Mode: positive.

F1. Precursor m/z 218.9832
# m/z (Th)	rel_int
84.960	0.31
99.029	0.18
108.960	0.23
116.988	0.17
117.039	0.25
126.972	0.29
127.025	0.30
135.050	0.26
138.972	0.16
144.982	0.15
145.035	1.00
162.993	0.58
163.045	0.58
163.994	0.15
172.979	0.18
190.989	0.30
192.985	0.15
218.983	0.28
Reads as inorganic or metal-containing ion. A better scan would help confirm this. Observed at 0.8 min.

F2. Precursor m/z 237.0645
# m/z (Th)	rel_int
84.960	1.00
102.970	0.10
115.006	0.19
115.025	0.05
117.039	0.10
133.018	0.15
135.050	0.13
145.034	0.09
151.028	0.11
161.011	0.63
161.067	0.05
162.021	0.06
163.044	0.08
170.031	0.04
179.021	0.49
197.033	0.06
Likely calcium adduct ion: CaC7H17O6+. Observed at 0.9 min.

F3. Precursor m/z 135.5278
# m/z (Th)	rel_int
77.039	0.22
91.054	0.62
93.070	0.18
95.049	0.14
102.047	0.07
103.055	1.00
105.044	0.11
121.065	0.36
No formula scored well. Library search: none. Observed at 1.2 min.

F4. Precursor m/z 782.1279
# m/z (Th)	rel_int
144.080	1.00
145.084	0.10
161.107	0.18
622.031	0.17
By mass alone: 161.107 C10H13N2+, 144.080 C10H10N+. No formula scored well. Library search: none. Observed at 3.6 min.

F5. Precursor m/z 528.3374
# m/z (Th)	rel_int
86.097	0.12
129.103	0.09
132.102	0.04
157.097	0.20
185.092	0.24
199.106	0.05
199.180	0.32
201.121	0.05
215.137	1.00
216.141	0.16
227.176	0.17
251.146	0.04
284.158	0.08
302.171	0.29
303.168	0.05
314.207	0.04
By mass alone: 129.103 C6H13N2O+, 86.097 C5H12N+. No formula scored well. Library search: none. Observed at 4.1 min.

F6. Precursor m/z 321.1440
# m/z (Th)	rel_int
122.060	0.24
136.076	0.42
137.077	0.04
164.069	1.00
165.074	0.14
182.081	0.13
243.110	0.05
Ion formula C16H21N2O5+; adduct and structure open. Observed at 4.2 min.

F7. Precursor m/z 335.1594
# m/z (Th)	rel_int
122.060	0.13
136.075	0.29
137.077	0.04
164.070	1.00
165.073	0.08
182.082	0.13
Ion formula probably C17H23N2O5+. This ion alone may not settle the call. Observed at 4.6 min.
Fragment ions: 122.060 = C7H8NO+; 136.075 = C8H10NO+; 164.070 = C9H10NO2+; 182.082 = C9H12NO3+

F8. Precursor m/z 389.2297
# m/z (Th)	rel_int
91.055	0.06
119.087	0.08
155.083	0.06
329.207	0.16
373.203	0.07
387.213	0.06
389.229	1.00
Ion formula C21H34NaO5+; adduct and structure open. Observed at 5.8 min.

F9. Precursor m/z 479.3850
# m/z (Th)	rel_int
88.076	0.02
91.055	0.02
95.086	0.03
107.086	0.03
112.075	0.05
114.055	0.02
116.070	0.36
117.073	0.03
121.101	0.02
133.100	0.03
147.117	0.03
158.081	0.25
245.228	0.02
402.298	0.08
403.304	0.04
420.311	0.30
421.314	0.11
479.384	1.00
Ion formula probably C28H51N2O4+. Observed at 6.0 min.
Fragment ions: 88.076 = C4H10NO+; 91.055 = C7H7+; 95.086 = C7H11+; 107.086 = C8H11+; 112.075 = C6H10NO+; 114.055 = C5H8NO2+; 116.070 = C5H10NO2+; 121.101 = C9H13+; 133.100 = C10H13+; 147.117 = C11H15+; 158.081 = C7H12NO3+; 402.298 = C25H40NO3+ loss of C3H11NO; 420.311 = C25H42NO4+ loss of C3H9N; 479.384 = C28H51N2O4+ precursor

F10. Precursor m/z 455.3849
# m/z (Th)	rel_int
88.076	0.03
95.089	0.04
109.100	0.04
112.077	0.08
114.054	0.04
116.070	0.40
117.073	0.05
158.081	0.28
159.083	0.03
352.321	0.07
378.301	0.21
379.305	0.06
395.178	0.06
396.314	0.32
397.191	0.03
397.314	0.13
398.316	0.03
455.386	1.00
By mass alone: 158.081 C7H12NO3+, 116.070 C5H10NO2+, 114.054 C5H8NO2+, 109.100 C8H13+, 88.076 C4H10NO+. No formula scored well. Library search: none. Observed at 6.0 min.

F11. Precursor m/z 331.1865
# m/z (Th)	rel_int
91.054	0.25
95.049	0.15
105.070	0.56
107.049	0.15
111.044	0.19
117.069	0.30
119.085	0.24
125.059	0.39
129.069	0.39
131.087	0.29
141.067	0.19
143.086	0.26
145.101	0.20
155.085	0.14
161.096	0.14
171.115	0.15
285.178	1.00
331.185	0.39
By mass alone: 145.101 C11H13+, 129.069 C10H9+, 119.085 C9H11+, 117.069 C9H9+, 105.070 C8H9+, 91.054 C7H7+. Possible markers: 91.054 (benzyl or tropylium). No formula scored well. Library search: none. Observed at 6.2 min.

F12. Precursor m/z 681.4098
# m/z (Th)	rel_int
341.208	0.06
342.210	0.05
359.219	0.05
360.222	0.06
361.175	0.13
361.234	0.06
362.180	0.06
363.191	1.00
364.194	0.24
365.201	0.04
Formula candidates: C39H57N2O8+ (94% of fragment height). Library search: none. Observed at 6.8 min.

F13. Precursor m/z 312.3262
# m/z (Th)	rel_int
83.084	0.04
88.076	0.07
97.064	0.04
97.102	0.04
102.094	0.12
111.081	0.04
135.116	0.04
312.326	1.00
Ion formula probably C20H42NO+. Observed at 9.5 min.

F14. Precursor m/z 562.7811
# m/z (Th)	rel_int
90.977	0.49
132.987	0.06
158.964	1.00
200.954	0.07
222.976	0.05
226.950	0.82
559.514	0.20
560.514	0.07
Reads as inorganic or metal-containing ion. Observed at 11.3 min.

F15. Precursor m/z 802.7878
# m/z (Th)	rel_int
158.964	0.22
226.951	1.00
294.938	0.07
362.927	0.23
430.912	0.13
Likely salt cluster ion: C9H13O20Cl2Na11K+. Observed at 12.1 min.

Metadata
The study covers: Ulva, Gracilaria, Asparagopsis, Halymenia
Acquired on: maXis
Preparation in this study: 50% methanol/water extracts of dried seaweed; LC-MS/MS on a Bruker maXis qTOF.
Material: seaweed thallus
Extract: 50% methanol/water
Dataset: Macroalgae samples from Kona, HI
Keywords: seaweed, macroalgae
